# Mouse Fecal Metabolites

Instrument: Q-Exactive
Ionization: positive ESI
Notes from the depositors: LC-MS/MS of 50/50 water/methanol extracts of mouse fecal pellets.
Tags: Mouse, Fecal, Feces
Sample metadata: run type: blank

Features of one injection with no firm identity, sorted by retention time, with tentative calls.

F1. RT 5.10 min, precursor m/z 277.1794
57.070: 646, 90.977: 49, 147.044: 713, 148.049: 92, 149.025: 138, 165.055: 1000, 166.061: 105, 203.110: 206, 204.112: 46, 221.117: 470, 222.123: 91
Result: Likely 3,5-Di-tert-butyl-4-hydroxycinnamic acid, (E)-, CC(C)(C)c1cc(C=CC(=O)O)cc(C(C)(C)C)c1O (C17H24O3, [M+H]+). Likely class: Cinnamic acids and derivatives.
Peak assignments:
- 57.070 C4H9+ (*C(C)(C)C)
- 147.044 C9H7O2+ coumaroyl acylium
- 165.055 C9H9O3+ loss of C8H16
- 221.117 C13H17O3+ (*c1cc(C=CC(=O)O)cc(C(C)(C)C)c1O)
Ranked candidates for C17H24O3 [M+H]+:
- 3,5-Di-tert-butyl-4-hydroxycinnamic acid, (E)-, CC(C)(C)c1cc(C=CC(=O)O)cc(C(C)(C)C)c1O (0.71)
- 6,8-ditert-butyl-2-hydroxy-2,3-dihydrochromen-4-one, CC(C)(C)c1cc2c(c(C(C)(C)C)c1)OC(O)CC2=O (0.04)
- other (0.25)

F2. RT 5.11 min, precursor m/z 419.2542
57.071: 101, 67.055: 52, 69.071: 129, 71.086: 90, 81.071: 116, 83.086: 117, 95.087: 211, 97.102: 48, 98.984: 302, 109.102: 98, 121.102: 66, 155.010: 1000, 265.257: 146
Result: Tentatively CPA(18:1(9Z)/0:0), CCCCCCCCC=CCCCCCCCC(=O)OCC1COP(=O)(O)O1 or a related isomer (C21H39O6P, [M+H]+). Likely class: Glycerophospholipids.
Peak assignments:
- 57.071 C4H9+
- 67.055 C5H7+
- 69.071 C5H9+
- 71.086 C5H11+
- 81.071 C6H9+
- 83.086 C6H11+
- 95.087 C7H11+
- 97.102 C7H13+
- 98.984 H4O4P+
- 109.102 C8H13+
- 121.102 C9H13+
- 155.010 C3H8O5P+

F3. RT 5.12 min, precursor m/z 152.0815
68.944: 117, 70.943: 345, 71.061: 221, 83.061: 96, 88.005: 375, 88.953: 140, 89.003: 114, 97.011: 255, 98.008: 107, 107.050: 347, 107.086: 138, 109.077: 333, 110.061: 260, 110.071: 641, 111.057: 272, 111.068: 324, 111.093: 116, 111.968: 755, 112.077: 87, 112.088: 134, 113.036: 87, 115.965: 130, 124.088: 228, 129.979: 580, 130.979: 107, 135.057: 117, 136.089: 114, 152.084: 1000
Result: Ion formula C7H10N3O+; adduct and structure open. This scan alone may not settle the call.

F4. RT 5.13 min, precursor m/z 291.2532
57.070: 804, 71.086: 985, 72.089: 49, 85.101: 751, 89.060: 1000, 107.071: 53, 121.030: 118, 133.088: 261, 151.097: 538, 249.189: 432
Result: Tentatively 2-[2-(2-decoxyethoxy)ethoxy]ethanol, CCCCCCCCCCOCCOCCOCCO or a related isomer (C16H34O4, [M+H]+). Likely class: Organooxygen compounds.
Peak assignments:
- 57.070 C4H9+
- 71.086 C5H11+
- 85.101 C6H13+
- 107.071 C4H11O3+ loss of C12H24O
- 151.097 C6H15O4+ loss of C10H20
Ranked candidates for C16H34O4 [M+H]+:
- 2-[2-(2-decoxyethoxy)ethoxy]ethanol, CCCCCCCCCCOCCOCCOCCO (0.52)
- 2-[2-(2-decan-2-yloxyethoxy)ethoxy]ethanol, CCCCCCCCC(C)OCCOCCOCCO (0.04)
- other (0.44)

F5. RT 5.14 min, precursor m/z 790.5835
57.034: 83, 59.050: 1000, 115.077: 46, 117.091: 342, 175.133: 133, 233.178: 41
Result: Likely CC(O)COC(C)COC(C)COC(C)COC(C)COC(C)COC(C)COC(C)COC(C)COC(C)COC(C)COC(C)COC(C)CO (C39H80O14, [M+NH4]+).
Peak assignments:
- 57.034 C3H5O+
- 59.050 C3H7O+
- 115.077 C6H11O2+
- 117.091 C6H13O2+
- 175.133 C9H19O3+
Ranked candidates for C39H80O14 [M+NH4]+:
- CC(O)COC(C)COC(C)COC(C)COC(C)COC(C)COC(C)COC(C)COC(C)COC(C)COC(C)COC(C)COC(C)CO (0.77)
- other (0.23)

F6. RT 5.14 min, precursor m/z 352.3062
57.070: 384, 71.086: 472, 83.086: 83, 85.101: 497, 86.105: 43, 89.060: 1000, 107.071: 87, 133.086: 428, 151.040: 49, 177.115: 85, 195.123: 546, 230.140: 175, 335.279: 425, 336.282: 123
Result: Tentatively 2-[2-[2-(2-decoxyethoxy)ethoxy]ethoxy]ethanol, CCCCCCCCCCOCCOCCOCCOCCO or a related isomer (C18H38O5, [M+NH4]+). Likely class: Organooxygen compounds.
Peak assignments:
- 57.070 C4H9+
- 71.086 C5H11+
- 83.086 C6H11+
- 85.101 C6H13+
- 107.071 C4H11O3+
- 195.123 C8H19O5+ loss of C10H23N
- 335.279 C18H39O5+ loss of NH3
Ranked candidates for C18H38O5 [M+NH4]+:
- 2-[2-[2-(2-decoxyethoxy)ethoxy]ethoxy]ethanol, CCCCCCCCCCOCCOCCOCCOCCO (0.60)
- 2-[2-[2-[2-(8-methylnonoxy)ethoxy]ethoxy]ethoxy]ethanol, CC(C)CCCCCCCOCCOCCOCCOCCO (0.07)
- other (0.33)

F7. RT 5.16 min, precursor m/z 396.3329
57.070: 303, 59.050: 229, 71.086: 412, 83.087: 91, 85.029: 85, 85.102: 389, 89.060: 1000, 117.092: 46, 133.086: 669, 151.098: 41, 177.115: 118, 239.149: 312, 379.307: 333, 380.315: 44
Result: Tentatively 2-[2-[2-[2-(2-decoxyethoxy)ethoxy]ethoxy]ethoxy]ethanol, CCCCCCCCCCOCCOCCOCCOCCOCCO or a related isomer (C20H42O6, [M+NH4]+). Likely class: Organooxygen compounds.
Peak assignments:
- 57.070 C4H9+
- 59.050 C3H7O+
- 71.086 C5H11+
- 83.087 C6H11+
- 85.029 C4H5O2+
- 85.102 C6H13+
- 89.060 C4H9O2+
- 117.092 C6H13O2+
- 133.086 C6H13O3+
- 151.098 C6H15O4+
- 239.149 C10H23O6+ loss of C10H23N
- 379.307 C20H43O6+ loss of NH3
Ranked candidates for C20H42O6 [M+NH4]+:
- 2-[2-[2-[2-(2-decoxyethoxy)ethoxy]ethoxy]ethoxy]ethanol, CCCCCCCCCCOCCOCCOCCOCCOCCO (0.52)
- CCCCC(C)CCCCOCCOCCOCCOCCOCCO (0.06)
- CCCCCCC(C)CCOCCOCCOCCOCCOCCO (0.05)
- CC(C)CCCCCCCOCCOCCOCCOCCOCCO (0.04)
- CCCCCC(C)CCCOCCOCCOCCOCCOCCO (0.04)
- other (0.29)

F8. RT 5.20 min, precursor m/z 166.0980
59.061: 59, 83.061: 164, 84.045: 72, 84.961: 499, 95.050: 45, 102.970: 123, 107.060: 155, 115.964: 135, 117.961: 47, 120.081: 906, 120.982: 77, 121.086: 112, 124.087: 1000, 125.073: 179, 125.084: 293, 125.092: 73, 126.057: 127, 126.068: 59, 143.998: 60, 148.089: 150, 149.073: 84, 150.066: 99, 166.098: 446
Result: Likely formula C8H11N3O ([M+H]+, ion C8H12N3O+).
Peak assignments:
- 59.061 C2H7N2+ loss of C6H5NO
- 83.061 C4H7N2+ loss of C4H5NO
- 84.045 C4H6NO+ loss of C4H6N2
- 95.050 C6H7O+ loss of C2H5N3
- 107.060 C6H7N2+ loss of C2H5NO
- 124.087 C6H10N3+ loss of C2H2O
- 125.073 C6H9N2O+ loss of C2H3N
- 126.068 C5H8N3O+ loss of C3H4
- 148.089 C8H10N3+ loss of H2O
- 149.073 C8H9N2O+ loss of NH3
- 150.066 C7H8N3O+ loss of CH4
- 166.098 C8H12N3O+ (precursor)

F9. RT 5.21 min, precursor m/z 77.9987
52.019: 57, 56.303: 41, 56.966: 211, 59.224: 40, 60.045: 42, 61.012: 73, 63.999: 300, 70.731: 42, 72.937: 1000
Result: Reads as inorganic or metal-containing ion.

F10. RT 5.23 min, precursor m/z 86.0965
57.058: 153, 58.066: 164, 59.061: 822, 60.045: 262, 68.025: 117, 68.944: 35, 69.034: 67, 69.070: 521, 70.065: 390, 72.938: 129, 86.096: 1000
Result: Likely formula C5H11N ([M+H]+, ion C5H12N+).

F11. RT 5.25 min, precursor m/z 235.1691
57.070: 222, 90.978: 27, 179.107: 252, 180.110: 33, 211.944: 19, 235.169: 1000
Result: Likely 3,5-Ditert-butyl-4-hydroxybenzaldehyde, CC(C)(C)c1cc(C=O)cc(C(C)(C)C)c1O (C15H22O2, [M+H]+). This scan alone may not settle the call.
Peak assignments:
- 57.070 C4H9+ (*C(C)(C)C)
- 179.107 C11H15O2+ (*c1cc(C=O)cc(C(C)(C)C)c1O)
- 235.169 C15H23O2+ (precursor)
Ranked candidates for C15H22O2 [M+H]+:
- 3,5-Ditert-butyl-4-hydroxybenzaldehyde, CC(C)(C)c1cc(C=O)cc(C(C)(C)C)c1O (0.80)
- 3,5-Di-tert-butylsalicylaldehyde, CC(C)(C)c1cc(C=O)c(O)c(C(C)(C)C)c1 (0.07)
- other (0.13)

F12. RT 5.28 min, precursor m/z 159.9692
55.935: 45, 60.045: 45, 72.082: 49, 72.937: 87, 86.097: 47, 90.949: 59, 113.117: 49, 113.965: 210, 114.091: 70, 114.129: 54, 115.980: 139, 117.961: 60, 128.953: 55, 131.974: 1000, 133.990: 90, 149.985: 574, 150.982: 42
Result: Reads as inorganic or metal-containing ion.

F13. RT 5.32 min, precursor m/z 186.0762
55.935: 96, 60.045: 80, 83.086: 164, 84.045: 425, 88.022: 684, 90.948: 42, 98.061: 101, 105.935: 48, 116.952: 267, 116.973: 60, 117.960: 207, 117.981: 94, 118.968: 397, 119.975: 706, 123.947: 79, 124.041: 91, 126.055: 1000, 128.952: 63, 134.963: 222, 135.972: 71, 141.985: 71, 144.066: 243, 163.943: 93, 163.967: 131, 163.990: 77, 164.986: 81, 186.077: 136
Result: Ion formula C8H12NO4+; adduct and structure open. Some main peaks are unassigned, so the spectrum may be mixed.

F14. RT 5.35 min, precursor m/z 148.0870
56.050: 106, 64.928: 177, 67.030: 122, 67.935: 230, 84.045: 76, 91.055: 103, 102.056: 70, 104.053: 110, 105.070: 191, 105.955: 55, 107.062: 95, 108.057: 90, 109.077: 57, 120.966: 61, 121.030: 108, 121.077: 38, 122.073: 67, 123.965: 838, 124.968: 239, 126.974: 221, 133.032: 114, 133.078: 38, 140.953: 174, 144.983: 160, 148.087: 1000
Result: Best ion formula, uncertain: C8H10N3+. This scan alone may not settle the call. Some main peaks are unassigned, so the spectrum may be mixed.

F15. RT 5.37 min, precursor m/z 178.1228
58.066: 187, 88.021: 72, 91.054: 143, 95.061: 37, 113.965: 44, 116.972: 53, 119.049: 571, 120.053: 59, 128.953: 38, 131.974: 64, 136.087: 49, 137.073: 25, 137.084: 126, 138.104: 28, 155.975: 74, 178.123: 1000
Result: Likely formula C11H16NO ([M]+, ion C11H16NO+).
Peak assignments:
- 58.066 C3H8N+ loss of C8H8O
- 91.054 C7H7+ loss of C4H9NO
- 119.049 C8H7O+ loss of C3H9N
- 178.123 C11H16NO+ (precursor)
Ranked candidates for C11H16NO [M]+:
- trimethyl(phenacyl)azanium, C[N+](C)(C)CC(=O)c1ccccc1 (0.16)
- (3-formylphenyl)methyl-trimethylazanium, C[N+](C)(C)Cc1cccc(C=O)c1 (0.04)
- (2-formylphenyl)methyl-trimethylazanium, C[N+](C)(C)Cc1ccccc1C=O (0.03)
- other (0.77)

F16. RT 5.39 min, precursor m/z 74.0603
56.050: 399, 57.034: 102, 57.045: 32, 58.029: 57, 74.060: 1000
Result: Likely formula C3H7NO ([M+H]+, ion C3H8NO+).
Peak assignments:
- 56.050 C3H6N+ loss of H2O
- 57.034 C3H5O+ loss of NH3
- 58.029 C2H4NO+ loss of CH4
- 74.060 C3H8NO+ (precursor)
Ranked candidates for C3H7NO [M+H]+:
- Aminoacetone, CC(=O)CN (0.42)
- Acetone oxime, CC(C)=NO (0.06)
- N-Methylacetamide, CNC(C)=O (0.03)
- 3-Aminopropanal, NCCC=O (0.03)
- other (0.46)

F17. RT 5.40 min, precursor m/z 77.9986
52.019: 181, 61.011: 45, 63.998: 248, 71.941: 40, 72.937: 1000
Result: Reads as inorganic or metal-containing ion. This scan alone may not settle the call.

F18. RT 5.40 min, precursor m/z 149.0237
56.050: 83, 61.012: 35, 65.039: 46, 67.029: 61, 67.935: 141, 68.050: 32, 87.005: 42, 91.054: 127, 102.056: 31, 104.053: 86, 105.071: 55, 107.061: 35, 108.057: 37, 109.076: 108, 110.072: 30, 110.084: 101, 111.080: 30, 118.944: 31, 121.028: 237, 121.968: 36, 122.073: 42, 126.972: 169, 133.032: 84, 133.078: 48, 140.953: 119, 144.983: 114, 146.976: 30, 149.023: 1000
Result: Best ion formula, uncertain: C8H5O3+. May be an in-source fragment.

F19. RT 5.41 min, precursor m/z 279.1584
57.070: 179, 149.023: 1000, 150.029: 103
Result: Tentatively Dibutyl phthalate, CCCCOC(=O)c1ccccc1C(=O)OCCCC or a related isomer (C16H22O4, [M+H]+). Likely class: Benzene and substituted derivatives.
Peak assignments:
- 57.070 C4H9+
- 149.023 C8H5O3+ loss of C8H18O
Ranked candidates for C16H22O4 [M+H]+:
- Dibutyl phthalate, CCCCOC(=O)c1ccccc1C(=O)OCCCC (0.55)
- Diisobutyl phthalate, CC(C)COC(=O)c1ccccc1C(=O)OCC(C)C (0.11)
- other (0.34)
